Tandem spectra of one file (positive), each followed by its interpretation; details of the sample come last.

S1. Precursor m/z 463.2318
287.2014/100; 191.1071/71 = C12H15O2+; 205.1214/63 = C13H17O2+; 141.0169/45 = C6H5O4+; 463.2288/35 = C25H35O8+ precursor; 288.2026/26; 192.1085/21; 159.0309/17; 217.1208/15 = C14H17O2+; 85.0284/13 = C4H5O2+; 367.1311/11; 285.1786/10; 231.1386/8; 165.0966/7; 175.0743/6 = C11H11O2+; 446.2109/6; 215.0992/6; 245.1547/6; 166.0918/6; 300.2080/5; 113.0148/5; 289.2026/5
Call: The ion is C25H35O8+. This scan alone may not settle the call. Confidence 0.96. tR 3.8 min.

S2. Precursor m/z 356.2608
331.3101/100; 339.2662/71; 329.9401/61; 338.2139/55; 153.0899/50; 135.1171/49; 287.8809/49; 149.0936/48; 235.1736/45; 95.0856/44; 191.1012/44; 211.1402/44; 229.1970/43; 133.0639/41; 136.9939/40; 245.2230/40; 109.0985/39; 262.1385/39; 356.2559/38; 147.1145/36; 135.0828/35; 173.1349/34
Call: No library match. No confident formula. Small ions: 135.1171 C10H15+, 95.0856 C7H11+. tR 4.1 min.

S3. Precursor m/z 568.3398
568.3381/100 = C30H51NO7P+ precursor; 184.0727/52 = C5H15NO4P+; 104.1062/43 = C5H14NO+; 566.3230/31; 507.2412/24; 105.1122/9; 550.3203/5; 463.2307/5; 508.2573/5; 249.1905/5; 258.1115/5 = C15H16NO3+; 336.1684/4; 543.2491/4; 358.1672/4; 146.9790/4; 445.1758/3; 405.2820/3; 179.0651/3; 521.1199/3; 247.1659/3; 303.0649/3; 385.2656/3
Call: Probably LPC 22:6, C30H50NO7P, as [M+H]+. Confidence 0.80. tR 4.2 min.

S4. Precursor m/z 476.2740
433.2333/100 = C19H39NaO7P+ (C2H5N lost); 476.2754/69 = C21H44NNaO7P+ precursor; 434.2339/26; 433.1649/18; 313.2723/15 = C19H37O3+; 415.2249/12; 208.8792/11; 216.0642/11; 226.1287/11; 328.1283/10; 264.2442/10; 337.2758/9; 388.2077/9; 339.2627/8; 413.9725/8; 190.9634/8; 299.1624/8; 380.7523/8; 437.1239/8; 142.9657/7; 338.2690/7 = C20H36NO3+; 461.3208/7
Call: A weak lead: LPE 16:0, C21H44NO7P, [M+Na]+. Confidence 0.51. tR 4.3 min.

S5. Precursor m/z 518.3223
518.3224/100 = C24H50NNaO7P+ precursor; 459.2473/88 = C21H41NaO7P+ (C3H9N lost); 104.1078/39; 460.2520/27; 184.0753/9 = C12H10NO+; 105.1104/7; 314.2751/7; 415.2142/5; 515.8180/5; 418.0780/4; 407.2041/4; 516.4038/4
Call: Probably LPC 16:0, C24H50NO7P, as [M+Na]+. This scan alone may not settle the call. Confidence 0.82. tR 4.3 min.

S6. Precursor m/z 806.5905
184.0717/100 = C9H12O4+•; 804.7979/13; 185.0806/9 = C9H13O4+; 656.3729/7; 754.0562/6; 773.4153/5; 669.0447/5; 791.3106/5; 284.0010/4; 492.2493/4; 666.3708/4; 694.6573/4; 628.0453/4; 217.0834/4 = C6H18O6P+
Call: Tentative composition C43H85NO10P+. Confidence 0.56. tR 4.5 min.

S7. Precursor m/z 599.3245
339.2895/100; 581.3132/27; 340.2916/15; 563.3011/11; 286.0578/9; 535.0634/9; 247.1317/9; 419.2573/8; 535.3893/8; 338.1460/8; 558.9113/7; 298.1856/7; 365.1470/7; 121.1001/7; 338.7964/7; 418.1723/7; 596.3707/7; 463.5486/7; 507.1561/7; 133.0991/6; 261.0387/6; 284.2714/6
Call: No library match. No confident formula. Losses from the precursor: H2O to 581.3132, 2 H2O to 563.3011. Small ions: 121.1001 C9H13+. tR 4.6 min.

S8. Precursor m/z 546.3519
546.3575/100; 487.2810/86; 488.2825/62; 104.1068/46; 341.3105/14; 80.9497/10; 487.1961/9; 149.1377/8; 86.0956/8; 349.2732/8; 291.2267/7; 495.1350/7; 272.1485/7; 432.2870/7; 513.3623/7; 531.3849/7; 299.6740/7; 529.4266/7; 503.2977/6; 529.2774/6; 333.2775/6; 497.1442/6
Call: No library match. No confident formula. Small ions: 104.1068 C5H14NO+, 86.0956 C5H12N+. Often a marker: 104.1068 (choline); isomers are possible. tR 4.7 min.

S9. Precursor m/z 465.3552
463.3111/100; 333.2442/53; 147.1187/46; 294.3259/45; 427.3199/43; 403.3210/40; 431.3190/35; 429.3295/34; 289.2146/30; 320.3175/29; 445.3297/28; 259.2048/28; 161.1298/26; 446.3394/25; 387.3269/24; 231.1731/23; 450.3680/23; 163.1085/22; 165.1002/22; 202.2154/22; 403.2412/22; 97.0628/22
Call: Tentative composition C28H49O5+. This scan alone may not settle the call. tR 4.8 min.

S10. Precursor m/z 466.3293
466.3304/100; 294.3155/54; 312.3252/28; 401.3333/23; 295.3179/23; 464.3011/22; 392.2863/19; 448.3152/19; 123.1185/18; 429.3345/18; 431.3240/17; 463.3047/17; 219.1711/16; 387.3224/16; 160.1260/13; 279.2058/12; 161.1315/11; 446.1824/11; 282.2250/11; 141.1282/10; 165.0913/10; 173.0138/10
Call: Tentative composition C23H49NO6P+. tR 4.8 min.

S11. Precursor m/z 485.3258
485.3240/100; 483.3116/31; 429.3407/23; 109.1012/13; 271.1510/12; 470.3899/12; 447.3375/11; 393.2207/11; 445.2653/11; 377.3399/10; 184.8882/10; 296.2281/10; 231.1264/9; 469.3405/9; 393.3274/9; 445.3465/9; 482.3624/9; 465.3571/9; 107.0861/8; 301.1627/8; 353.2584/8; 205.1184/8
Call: Tentative composition C30H45O5+. tR 4.8 min.

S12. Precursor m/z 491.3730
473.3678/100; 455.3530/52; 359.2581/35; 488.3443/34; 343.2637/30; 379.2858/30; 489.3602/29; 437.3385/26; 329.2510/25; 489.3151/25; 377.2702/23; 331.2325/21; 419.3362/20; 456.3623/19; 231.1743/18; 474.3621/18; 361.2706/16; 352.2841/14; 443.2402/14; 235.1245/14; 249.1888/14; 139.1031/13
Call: The ion is C30H51O5+. tR 4.8 min.

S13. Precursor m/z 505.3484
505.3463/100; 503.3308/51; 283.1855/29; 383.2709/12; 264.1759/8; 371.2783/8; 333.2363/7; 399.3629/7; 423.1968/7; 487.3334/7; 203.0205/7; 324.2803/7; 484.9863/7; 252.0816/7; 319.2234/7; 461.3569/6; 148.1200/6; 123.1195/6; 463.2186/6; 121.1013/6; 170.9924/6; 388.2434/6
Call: Tentative composition C28H50NaO6+. This scan alone may not settle the call. tR 4.9 min.

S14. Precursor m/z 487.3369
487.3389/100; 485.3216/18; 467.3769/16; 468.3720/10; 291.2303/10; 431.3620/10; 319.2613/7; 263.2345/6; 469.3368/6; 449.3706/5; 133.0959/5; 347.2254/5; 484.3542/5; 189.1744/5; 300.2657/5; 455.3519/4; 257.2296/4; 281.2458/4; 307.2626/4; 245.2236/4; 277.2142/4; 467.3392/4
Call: Tentative composition C28H48NaO5+. This ion alone may not settle the call. tR 5.0 min.

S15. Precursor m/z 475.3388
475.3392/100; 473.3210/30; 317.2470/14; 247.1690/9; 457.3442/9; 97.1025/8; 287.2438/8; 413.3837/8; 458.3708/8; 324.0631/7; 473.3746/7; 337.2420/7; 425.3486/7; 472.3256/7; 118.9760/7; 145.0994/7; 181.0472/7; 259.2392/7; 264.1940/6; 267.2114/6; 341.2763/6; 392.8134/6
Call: Tentative composition C27H48NaO5+. This ion alone may not settle the call. tR 5.1 min.

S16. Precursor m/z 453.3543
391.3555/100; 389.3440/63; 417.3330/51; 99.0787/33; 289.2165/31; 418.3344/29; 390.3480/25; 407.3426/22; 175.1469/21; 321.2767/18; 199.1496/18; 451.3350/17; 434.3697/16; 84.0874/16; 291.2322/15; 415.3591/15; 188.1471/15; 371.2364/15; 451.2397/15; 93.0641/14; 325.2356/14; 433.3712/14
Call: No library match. No confident formula. Losses from the precursor: 2 H2O to 417.3330. tR 5.1 min.

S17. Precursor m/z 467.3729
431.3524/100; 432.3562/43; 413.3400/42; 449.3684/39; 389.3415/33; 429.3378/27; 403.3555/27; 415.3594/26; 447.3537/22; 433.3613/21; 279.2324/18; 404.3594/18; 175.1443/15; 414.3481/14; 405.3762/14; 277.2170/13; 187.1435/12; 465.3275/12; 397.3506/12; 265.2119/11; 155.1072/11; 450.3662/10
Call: Tentative composition C28H51O5+. tR 5.1 min.

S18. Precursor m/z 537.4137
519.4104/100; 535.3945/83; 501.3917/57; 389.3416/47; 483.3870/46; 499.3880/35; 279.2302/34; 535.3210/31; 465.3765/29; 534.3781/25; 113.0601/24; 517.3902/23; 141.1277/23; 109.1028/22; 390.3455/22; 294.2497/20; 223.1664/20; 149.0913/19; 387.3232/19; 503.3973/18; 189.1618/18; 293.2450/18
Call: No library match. No confident formula. Losses from the precursor: 2 H2O to 501.3917. Small ions: 149.0913 C5H13N2O3+, 141.1277 C9H17O+, 113.0601 C6H9O2+. tR 5.1 min.

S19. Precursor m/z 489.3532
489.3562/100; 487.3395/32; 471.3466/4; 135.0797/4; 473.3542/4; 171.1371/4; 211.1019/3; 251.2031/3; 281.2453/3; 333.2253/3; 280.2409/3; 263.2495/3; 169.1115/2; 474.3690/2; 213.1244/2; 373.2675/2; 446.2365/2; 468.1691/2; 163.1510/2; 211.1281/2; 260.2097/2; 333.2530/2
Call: Tentative composition C28H50NaO5+. This ion alone may not settle the call. tR 5.1 min.

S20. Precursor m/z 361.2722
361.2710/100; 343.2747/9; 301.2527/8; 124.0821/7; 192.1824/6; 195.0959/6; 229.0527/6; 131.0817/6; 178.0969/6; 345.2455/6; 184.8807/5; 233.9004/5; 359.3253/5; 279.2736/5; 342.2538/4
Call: Tentative composition C23H37O3+. May be an in-source fragment. tR 5.2 min.

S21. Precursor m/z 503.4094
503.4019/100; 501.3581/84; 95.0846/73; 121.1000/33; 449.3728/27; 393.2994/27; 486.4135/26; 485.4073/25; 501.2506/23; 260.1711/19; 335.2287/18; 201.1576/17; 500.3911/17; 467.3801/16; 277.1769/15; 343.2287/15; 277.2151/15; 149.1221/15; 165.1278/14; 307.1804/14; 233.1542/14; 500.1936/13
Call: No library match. No confident formula. Small ions: 95.0846 C7H11+. tR 5.2 min.

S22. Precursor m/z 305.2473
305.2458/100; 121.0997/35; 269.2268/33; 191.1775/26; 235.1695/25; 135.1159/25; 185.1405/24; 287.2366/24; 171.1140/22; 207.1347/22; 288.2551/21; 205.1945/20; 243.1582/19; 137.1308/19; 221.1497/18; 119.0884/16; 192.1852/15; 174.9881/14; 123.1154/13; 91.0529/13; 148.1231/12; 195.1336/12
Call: The ion is C20H33O2+. tR 5.2 min.

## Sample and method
Species: Homo sapiens
Instrument: maXis
Study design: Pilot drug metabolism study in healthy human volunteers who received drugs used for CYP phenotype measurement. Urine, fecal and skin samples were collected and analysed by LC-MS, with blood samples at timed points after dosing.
Data set: DrugMetabolism
Accession: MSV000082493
